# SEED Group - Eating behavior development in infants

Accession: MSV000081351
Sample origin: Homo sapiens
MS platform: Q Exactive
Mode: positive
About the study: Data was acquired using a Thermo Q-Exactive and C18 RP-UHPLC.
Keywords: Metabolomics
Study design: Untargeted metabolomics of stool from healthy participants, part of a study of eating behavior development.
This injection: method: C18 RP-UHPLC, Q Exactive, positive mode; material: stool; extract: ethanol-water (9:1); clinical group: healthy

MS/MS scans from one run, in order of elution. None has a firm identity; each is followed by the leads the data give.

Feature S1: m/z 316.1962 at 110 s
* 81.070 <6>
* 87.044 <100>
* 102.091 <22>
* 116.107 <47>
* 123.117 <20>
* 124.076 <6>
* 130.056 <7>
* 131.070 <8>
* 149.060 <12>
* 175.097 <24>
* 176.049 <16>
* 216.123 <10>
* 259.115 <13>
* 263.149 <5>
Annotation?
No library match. Formula: undetermined. By mass alone: 124.076 C7H10NO+, 87.044 C4H7O2+, 81.070 C6H9+.

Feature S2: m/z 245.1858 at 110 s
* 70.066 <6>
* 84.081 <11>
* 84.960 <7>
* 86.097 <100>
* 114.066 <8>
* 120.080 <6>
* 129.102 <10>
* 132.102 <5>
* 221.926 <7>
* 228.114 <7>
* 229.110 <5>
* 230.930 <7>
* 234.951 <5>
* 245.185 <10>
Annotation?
Tentatively Leucylleucine, CC(C)CC(N)C(=O)NC(CC(C)C)C(=O)O or a related isomer (C12H24N2O3, [M+H]+). Likely class: Carboxylic acids and derivatives.
Annotated peaks: m/z 70.066 C4H8N+ loss of C8H17NO3 | m/z 84.081 C5H10N+ loss of C7H15NO3 | m/z 86.097 C5H12N+ loss of C7H13NO3 | m/z 120.080 C8H10N+ loss of C4H15NO3 | m/z 129.102 C6H13N2O+ loss of C6H12O2 | m/z 132.102 C6H14NO2+ loss of C6H11NO | m/z 245.185 C12H25N2O3+ precursor
Possible structures for C12H24N2O3 [M+H]+ (probability): Leucylleucine, CC(C)CC(N)C(=O)NC(CC(C)C)C(=O)O (0.11) | Isoleucylisoleucine, CCC(C)C(N)C(=O)NC(C(=O)O)C(C)CC (0.06) | H-Leu-Ile-OH, CCC(C)C(NC(=O)C(N)CC(C)C)C(=O)O (0.06) | H-Ile-Leu-OH, CCC(C)C(N)C(=O)NC(CC(C)C)C(=O)O (0.03) | something else (0.74)

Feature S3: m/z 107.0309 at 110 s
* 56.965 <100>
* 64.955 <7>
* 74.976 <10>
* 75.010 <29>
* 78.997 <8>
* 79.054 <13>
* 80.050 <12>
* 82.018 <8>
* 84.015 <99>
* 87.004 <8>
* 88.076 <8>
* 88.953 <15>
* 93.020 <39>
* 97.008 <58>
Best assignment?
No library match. Formula: undetermined.

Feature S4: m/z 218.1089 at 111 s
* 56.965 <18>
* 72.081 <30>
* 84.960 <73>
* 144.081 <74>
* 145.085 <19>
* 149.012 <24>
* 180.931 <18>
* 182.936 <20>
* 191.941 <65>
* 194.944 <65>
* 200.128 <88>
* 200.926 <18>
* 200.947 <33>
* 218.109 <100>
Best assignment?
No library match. Formula: undetermined.

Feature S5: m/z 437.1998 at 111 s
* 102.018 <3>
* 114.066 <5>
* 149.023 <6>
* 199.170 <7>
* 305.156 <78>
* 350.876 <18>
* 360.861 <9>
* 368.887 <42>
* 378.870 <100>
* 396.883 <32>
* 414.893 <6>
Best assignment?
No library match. Formula: undetermined. Mass differences fit C5H8O4 to 305.156. By mass alone: 114.066 C4H8N3O+.

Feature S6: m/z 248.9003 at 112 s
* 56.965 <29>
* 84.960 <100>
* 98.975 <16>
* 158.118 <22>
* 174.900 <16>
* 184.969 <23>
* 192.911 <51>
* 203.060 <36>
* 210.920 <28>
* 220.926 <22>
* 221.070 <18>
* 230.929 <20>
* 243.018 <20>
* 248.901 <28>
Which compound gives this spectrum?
Reads as inorganic or metal-containing ion.

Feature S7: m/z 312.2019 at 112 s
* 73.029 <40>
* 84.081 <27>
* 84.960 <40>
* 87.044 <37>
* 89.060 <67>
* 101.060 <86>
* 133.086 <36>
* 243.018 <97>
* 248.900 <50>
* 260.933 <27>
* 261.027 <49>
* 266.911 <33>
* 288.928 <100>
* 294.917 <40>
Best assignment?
Ion formula probably C13H30NO7+. Much of the strong signal is not assigned to this ion.

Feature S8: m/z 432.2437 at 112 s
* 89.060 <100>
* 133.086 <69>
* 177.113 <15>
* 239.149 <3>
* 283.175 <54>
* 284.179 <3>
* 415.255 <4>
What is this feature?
Ion formula probably C17H38NO11+.
Annotated peaks: m/z 89.060 C4H9O2+ | m/z 177.113 C8H17O4+ | m/z 283.175 C12H27O7+ loss of C5H11NO4
Possible structures for C17H34O11 [M+NH4]+ (probability): OCCOCCOCCOCCOCCOCCOC1OCC(O)C(O)C1O (in silico) (0.09) | O=C(O)OCCOCCOCCOCCOCCOCCOCCOCCO (0.08) | OCCOCCOCCOCCOCCOCCOC1OC(CO)C(O)C1O (in silico) (0.04) | something else (0.79)

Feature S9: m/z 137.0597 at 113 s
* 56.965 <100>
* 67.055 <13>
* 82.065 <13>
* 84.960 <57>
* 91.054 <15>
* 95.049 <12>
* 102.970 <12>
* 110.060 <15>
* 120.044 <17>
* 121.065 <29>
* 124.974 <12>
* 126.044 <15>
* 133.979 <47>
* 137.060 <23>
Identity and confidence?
Ion C8H9O2+, likely [M+H]+ of C8H8O2; structure open. Much of the strong signal is not assigned to this ion.

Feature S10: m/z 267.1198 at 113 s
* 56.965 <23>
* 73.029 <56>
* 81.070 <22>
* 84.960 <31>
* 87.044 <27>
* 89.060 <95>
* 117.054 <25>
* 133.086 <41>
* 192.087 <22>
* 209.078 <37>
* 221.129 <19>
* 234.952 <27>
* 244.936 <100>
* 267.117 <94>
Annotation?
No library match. Formula: undetermined. Mass differences fit C2H5NO2 to 192.087. By mass alone: 117.054 C5H9O3+, 89.060 C4H9O2+, 87.044 C4H7O2+, 81.070 C6H9+, 73.029 C3H5O2+.

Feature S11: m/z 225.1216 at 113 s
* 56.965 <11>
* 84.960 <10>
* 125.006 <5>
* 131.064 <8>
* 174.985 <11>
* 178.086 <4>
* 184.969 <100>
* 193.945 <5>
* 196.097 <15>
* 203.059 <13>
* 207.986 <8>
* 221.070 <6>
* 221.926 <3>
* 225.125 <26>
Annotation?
Ion formula probably C9H18N2NaO3+. This ion alone may not settle the call. Much of the strong signal is not assigned to this ion.

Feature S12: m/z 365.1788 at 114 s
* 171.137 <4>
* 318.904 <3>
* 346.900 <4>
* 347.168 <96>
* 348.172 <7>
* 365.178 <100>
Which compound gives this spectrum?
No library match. Ranked ion formulas (unconfirmed): C14H30NaO9+ 0.24; C20H29O4S+ 0.09. Mass differences fit H2O to 347.168.

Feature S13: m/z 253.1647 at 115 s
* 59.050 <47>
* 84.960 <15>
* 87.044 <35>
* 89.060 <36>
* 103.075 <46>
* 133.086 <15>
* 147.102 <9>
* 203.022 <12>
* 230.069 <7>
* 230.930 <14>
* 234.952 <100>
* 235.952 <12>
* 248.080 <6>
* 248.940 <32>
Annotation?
Composition C11H25O6+; not identified further.

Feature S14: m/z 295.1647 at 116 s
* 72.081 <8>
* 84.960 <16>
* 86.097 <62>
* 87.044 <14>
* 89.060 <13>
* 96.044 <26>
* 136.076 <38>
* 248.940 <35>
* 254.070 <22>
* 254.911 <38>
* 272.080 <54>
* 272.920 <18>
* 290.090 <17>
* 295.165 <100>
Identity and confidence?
Ion C15H23N2O4+, likely [M+H]+ of C15H22N2O4; structure open.

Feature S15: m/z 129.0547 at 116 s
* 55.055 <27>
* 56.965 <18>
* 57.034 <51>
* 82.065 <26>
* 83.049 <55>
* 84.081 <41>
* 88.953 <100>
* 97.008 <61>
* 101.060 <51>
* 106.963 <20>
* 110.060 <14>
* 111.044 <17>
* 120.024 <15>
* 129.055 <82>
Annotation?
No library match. Formula: undetermined. Mass differences fit H2O to 111.044, CO to 101.060, CH2O2 to 83.049, C2H2O3 to 55.055. By mass alone: 83.049 C5H7O+, 57.034 C3H5O+, 55.055 C4H7+.
